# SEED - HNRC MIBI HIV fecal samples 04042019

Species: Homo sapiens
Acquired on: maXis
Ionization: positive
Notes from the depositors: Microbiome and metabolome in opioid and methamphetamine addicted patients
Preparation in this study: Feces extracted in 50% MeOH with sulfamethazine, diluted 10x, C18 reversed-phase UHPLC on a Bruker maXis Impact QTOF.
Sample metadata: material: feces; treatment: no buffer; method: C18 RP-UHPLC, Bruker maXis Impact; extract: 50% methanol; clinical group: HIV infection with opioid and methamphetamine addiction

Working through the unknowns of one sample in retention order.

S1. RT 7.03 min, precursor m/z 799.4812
mz=799.4820 int=100 [C40H72NaO14+ precursor], mz=796.5281 int=1, mz=277.2153 int=1 [C18H29O2+], mz=87.0438 int=1 [C4H7O2+]
Interpretation: C40H72NaO14+; most likely C40H72O14 as [M+Na]+. No structure assigned. This ion alone may not settle the call.

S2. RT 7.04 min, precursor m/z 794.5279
mz=794.5258 int=100 [C40H76NO14+ precursor], mz=321.2435 int=10 [C23H31N+•], mz=278.2198 int=13, mz=277.2170 int=59, mz=233.1899 int=45 [C16H25O+], mz=219.1233 int=22 [C10H19O5+], mz=209.1185 int=8, mz=177.1112 int=8 [C8H17O4+], mz=165.0899 int=21 [C10H13O2+], mz=147.0806 int=11 [C10H11O+], mz=133.0861 int=13 [C6H13O3+], mz=131.0699 int=15 [C6H11O3+], mz=121.0640 int=8 [C8H9O+], mz=87.0434 int=55 [C4H7O2+]
Interpretation: C40H76NO14+; most likely C40H72O14 as [M+NH4]+. No structure assigned.
Structure candidates for C40H72O14 [M+NH4]+, most likely first: 0.28 CCCCCCCCc1ccc(OCCOCCOCCOCCOCCOCCOCCOCCOCCOCCOCCOCCOC(C)=O)cc1 | 0.08 CC(=O)OCCOCCOCCOCCOCCOCCOCCOCCOCCOCCOCCOCCOc1ccc(C(C)(C)CC(C)(C)C)cc1 (in silico) | 0.64 not listed

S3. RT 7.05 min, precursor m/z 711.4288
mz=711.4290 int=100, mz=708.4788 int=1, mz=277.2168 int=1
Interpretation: Ion formula probably C36H64NaO12+. This ion alone may not settle the call.

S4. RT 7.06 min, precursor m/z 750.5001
mz=750.4971 int=100 [C38H72NO13+ precursor], mz=321.2431 int=13, mz=278.2204 int=12, mz=277.2156 int=72 [C18H29O2+], mz=234.1929 int=9, mz=233.1899 int=36 [C16H25O+], mz=219.1221 int=25 [C10H19O5+], mz=177.1146 int=8 [C11H15NO+•], mz=165.0898 int=15 [C10H13O2+], mz=147.0810 int=15 [C10H11O+], mz=133.0857 int=11 [C6H13O3+], mz=131.0700 int=17 [C6H11O3+], mz=121.0648 int=9 [C8H9O+], mz=87.0438 int=78 [C4H7O2+]
Interpretation: Tentatively CCCCCCCCc1ccc(OCCOCCOCCOCCOCCOCCOCCOCCOCCOCCOCCOC(C)=O)cc1 or a related isomer (C38H68O13, [M+NH4]+).
Structure candidates for C38H68O13 [M+NH4]+, most likely first: 0.30 CCCCCCCCc1ccc(OCCOCCOCCOCCOCCOCCOCCOCCOCCOCCOCCOC(C)=O)cc1 | 0.11 CC(=O)OCCOCCOCCOCCOCCOCCOCCOCCOCCOCCOCCOc1ccc(C(C)(C)CC(C)(C)C)cc1 (in silico) | 0.59 not listed

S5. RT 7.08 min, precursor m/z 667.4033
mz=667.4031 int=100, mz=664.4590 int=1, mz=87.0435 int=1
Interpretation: Ion formula C34H60NaO11+; adduct and structure open. This ion alone may not settle the call.

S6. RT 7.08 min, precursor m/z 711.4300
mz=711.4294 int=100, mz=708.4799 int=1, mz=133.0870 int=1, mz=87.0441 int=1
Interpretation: Ion formula probably C36H64NaO12+.

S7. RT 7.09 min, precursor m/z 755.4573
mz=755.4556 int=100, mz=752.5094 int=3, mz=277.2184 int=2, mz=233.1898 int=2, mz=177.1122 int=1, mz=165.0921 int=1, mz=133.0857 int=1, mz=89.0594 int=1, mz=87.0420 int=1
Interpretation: Ion formula probably C38H68NaO13+. This ion alone may not settle the call.

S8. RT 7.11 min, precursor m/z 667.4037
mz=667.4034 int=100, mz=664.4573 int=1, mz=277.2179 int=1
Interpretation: Ion formula C34H60NaO11+; adduct and structure open. This ion alone may not settle the call.

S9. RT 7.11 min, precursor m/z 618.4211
mz=618.4214 int=63 [C32H60NO10+ precursor], mz=558.0166 int=12, mz=540.0063 int=49, mz=477.9897 int=15, mz=278.2200 int=13, mz=277.2162 int=70 [C18H29O2+], mz=233.1904 int=65 [C16H25O+], mz=219.1223 int=14 [C10H19O5+], mz=209.1158 int=11, mz=165.0915 int=21 [C10H13O2+], mz=147.0799 int=17 [C10H11O+], mz=131.0706 int=12 [C6H11O3+], mz=121.0649 int=17 [C8H9O+], mz=87.0437 int=100 [C4H7O2+]
Interpretation: Tentatively CCCCCCCCc1ccc(OCCOCCOCCOCCOCCOCCOCCOCCOC(C)=O)cc1 or a related isomer (C32H56O10, [M+NH4]+).
Structure candidates for C32H56O10 [M+NH4]+, most likely first: 0.28 CCCCCCCCc1ccc(OCCOCCOCCOCCOCCOCCOCCOCCOC(C)=O)cc1 | 0.11 CC(=O)OCCOCCOCCOCCOCCOCCOCCOCCOc1ccc(C(C)(C)CC(C)(C)C)cc1 (in silico) | 0.61 not listed

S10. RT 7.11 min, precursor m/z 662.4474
mz=662.4461 int=91 [C34H64NO11+ precursor], mz=321.2411 int=9 [C20H33O3+], mz=278.2181 int=18, mz=277.2165 int=89 [C18H29O2+], mz=234.1960 int=14, mz=233.1906 int=60 [C16H25O+], mz=219.1228 int=24 [C10H19O5+], mz=165.0902 int=22 [C10H13O2+], mz=149.0959 int=9 [C10H13O+], mz=147.0798 int=20 [C10H11O+], mz=133.0852 int=16 [C6H13O3+], mz=131.0696 int=9 [C6H11O3+], mz=121.0652 int=18 [C8H9O+], mz=87.0438 int=100 [C4H7O2+]
Interpretation: Tentatively CCCCCCCCc1ccc(OCCOCCOCCOCCOCCOCCOCCOCCOCCOC(C)=O)cc1 or a related isomer (C34H60O11, [M+NH4]+).
Structure candidates for C34H60O11 [M+NH4]+, most likely first: 0.22 CCCCCCCCc1ccc(OCCOCCOCCOCCOCCOCCOCCOCCOCCOC(C)=O)cc1 | 0.06 CC(=O)OCCOCCOCCOCCOCCOCCOCCOCCOCCOc1ccc(C(C)(C)CC(C)(C)C)cc1 (in silico) | 0.72 not listed

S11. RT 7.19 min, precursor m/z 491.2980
mz=491.2980 int=100 [C26H44NaO7+ precursor], mz=379.1724 int=1 [C18H28NaO7+ (C8H16 lost)], mz=198.0852 int=1, mz=169.0478 int=1 [C6H10NaO4+], mz=153.0518 int=1 [C6H10NaO3+]
Interpretation: C26H44NaO7+; most likely C26H44O7 as [M+Na]+. No structure assigned.

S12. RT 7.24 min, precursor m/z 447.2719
mz=447.2716 int=100 [C24H40NaO6+ precursor], mz=336.1465 int=1, mz=335.1454 int=2 [C16H24NaO6+ (C8H16 lost)], mz=213.0722 int=1 [C8H14NaO5+], mz=169.0473 int=1 [C6H10NaO4+], mz=154.0601 int=1, mz=95.0456 int=1
Interpretation: C24H40NaO6+; most likely C24H40O6 as [M+Na]+. No structure assigned.

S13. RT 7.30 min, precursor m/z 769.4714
mz=769.4713 int=100 [C39H70NaO13+ precursor], mz=766.5299 int=1, mz=101.0597 int=2 [C5H9O2+]
Interpretation: C39H70NaO13+; most likely C39H70O13 as [M+Na]+. No structure assigned. This ion alone may not settle the call.

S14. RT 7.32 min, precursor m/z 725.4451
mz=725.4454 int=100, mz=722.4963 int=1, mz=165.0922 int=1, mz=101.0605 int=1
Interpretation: Ion formula probably C43H67O5P2+. This scan alone may not settle the call.

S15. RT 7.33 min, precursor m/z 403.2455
mz=403.2456 int=100 [C22H36NaO5+ precursor], mz=157.0137 int=4 [C6H5O5+], mz=129.0176 int=7 [C5H5O4+]
Interpretation: C22H36NaO5+; most likely C22H36O5 as [M+Na]+. No structure assigned. This scan alone may not settle the call.

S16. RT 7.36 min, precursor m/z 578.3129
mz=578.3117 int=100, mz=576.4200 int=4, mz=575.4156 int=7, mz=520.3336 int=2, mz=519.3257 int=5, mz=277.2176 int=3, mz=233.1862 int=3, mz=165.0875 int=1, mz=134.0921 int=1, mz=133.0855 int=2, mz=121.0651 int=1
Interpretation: Ion formula probably C29H49NNaO7S+. This ion alone may not settle the call.

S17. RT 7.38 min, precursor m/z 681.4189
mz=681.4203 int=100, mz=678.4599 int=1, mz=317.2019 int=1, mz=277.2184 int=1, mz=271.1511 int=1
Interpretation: Ion formula C35H62NaO11+; adduct and structure open. This ion alone may not settle the call.

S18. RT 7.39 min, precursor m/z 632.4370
mz=632.4365 int=20 [C33H62NO10+ precursor], mz=277.2153 int=20 [C18H29O2+], mz=234.1916 int=5, mz=233.1893 int=33 [C16H25O+], mz=233.1402 int=6, mz=165.0911 int=11 [C10H13O2+], mz=147.0802 int=4, mz=145.0831 int=5, mz=133.0873 int=7, mz=128.9532 int=4, mz=121.0655 int=7 [C8H9O+], mz=102.0616 int=3, mz=101.0593 int=100 [C5H9O2+]
Interpretation: Tentatively CCCCCCCCc1ccc(OCCOCCOCCOCCOCCOCCOCCOCCC(=O)OCC)cc1 or a related isomer (C33H58O10, [M+NH4]+).
Structure candidates for C33H58O10 [M+NH4]+, most likely first: 0.08 CCC(=O)OCCOCCOCCOCCOCCOCCOCCOCCOc1ccc(C(C)(C)CC(C)(C)C)cc1 (in silico) | 0.03 CCCCCCCCc1ccc(OCCOCCOCCOCCOCCOCCOCCOCCC(=O)OCC)cc1 | 0.89 not listed

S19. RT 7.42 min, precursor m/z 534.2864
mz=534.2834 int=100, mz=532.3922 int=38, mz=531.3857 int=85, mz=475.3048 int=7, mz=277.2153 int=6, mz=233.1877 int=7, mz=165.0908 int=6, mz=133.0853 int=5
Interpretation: Ion formula probably C27H45NNaO6S+. This scan alone may not settle the call. Some main peaks are unassigned, so the spectrum may be mixed.

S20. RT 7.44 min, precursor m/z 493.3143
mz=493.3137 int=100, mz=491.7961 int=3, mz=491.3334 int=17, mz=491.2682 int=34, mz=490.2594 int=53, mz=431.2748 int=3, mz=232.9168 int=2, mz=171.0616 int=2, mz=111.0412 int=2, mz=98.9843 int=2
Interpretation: Ion formula C26H46NaO7+; adduct and structure open. This ion alone may not settle the call. Some main peaks are unassigned, so the spectrum may be mixed.

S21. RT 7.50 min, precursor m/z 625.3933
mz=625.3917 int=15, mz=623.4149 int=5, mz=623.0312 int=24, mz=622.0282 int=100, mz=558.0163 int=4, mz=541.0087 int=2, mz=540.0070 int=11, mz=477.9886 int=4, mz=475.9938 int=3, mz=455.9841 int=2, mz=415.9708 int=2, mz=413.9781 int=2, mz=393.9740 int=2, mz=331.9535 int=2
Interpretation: Ion formula probably C34H57O10+. This spectrum alone may not be enough to confirm it. Some main peaks are unassigned, so the spectrum may be mixed.

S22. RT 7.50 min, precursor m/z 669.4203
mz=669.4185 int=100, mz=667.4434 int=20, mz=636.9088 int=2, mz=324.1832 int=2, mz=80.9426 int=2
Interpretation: Ion formula probably C34H62NaO11+. This ion alone may not settle the call.

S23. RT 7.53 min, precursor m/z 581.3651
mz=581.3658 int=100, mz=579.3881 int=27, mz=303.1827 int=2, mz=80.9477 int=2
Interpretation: Ion formula probably C30H54NaO9+. This ion alone may not settle the call.

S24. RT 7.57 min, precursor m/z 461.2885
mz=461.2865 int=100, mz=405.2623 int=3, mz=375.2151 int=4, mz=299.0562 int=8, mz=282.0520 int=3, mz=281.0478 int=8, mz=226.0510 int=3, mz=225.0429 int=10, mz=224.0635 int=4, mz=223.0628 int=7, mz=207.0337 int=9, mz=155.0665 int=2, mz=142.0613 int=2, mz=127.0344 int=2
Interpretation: Likely siloxane background ion.

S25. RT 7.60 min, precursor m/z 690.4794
mz=690.4762 int=36 [C36H68NO11+ precursor], mz=278.2236 int=6, mz=277.2164 int=24 [C18H29O2+], mz=247.1518 int=6, mz=234.1966 int=8, mz=233.1894 int=22 [C16H25O+], mz=165.0902 int=14 [C10H13O2+], mz=159.1006 int=10 [C8H15O3+], mz=147.0769 int=8, mz=133.0843 int=10, mz=128.9534 int=7, mz=116.0776 int=20, mz=115.0745 int=100 [C6H11O2+]
Interpretation: [M+NH4]+ of C36H64O11; best candidate, uncertain: CCCCCCCCc1ccc(OCCOCCOCCOCCOCCOCCOCCOCCOCCOC(=O)CCC)cc1.
Structure candidates, most likely first: 0.61 CCCCCCCCc1ccc(OCCOCCOCCOCCOCCOCCOCCOCCOCCOC(=O)CCC)cc1 as [M+NH4]+ | 0.06 C=COCCOCCOCCOCCOCCOCCOCCOCCOCCOCCOc1ccc(CCCCCCCC)cc1 as [M+NH4]+ | 0.05 CCCCCCCCc1ccc(OCCOCCOCCOCCOCCOCCOCCOCCOCCOCCOCCN)cc1 as [M+H]+ | 0.28 not listed

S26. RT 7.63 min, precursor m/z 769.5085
mz=769.5078 int=100 [C40H74NaO12+ precursor], mz=766.5480 int=1, mz=417.2548 int=1, mz=133.0851 int=1 [C6H13O3+]
Interpretation: C40H74NaO12+; most likely C40H74O12 as [M+Na]+. No structure assigned. This ion alone may not settle the call.

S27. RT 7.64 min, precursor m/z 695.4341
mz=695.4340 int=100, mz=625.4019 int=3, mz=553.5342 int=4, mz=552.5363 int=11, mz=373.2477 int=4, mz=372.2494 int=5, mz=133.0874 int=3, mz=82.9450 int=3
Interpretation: Ion formula C36H64NaO11+; adduct and structure open. This ion alone may not settle the call.

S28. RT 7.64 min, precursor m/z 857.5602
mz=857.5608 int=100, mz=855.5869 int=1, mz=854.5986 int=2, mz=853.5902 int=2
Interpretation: Ion formula probably C44H82NaO14+. This ion alone may not settle the call.

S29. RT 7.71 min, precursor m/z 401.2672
mz=401.2648 int=100 [C23H38NaO4+ precursor], mz=299.2389 int=4, mz=113.0590 int=9 [C6H9O2+], mz=95.0474 int=5 [C4H8NaO+]
Interpretation: Ion formula probably C23H38NaO4+. This scan alone may not settle the call.
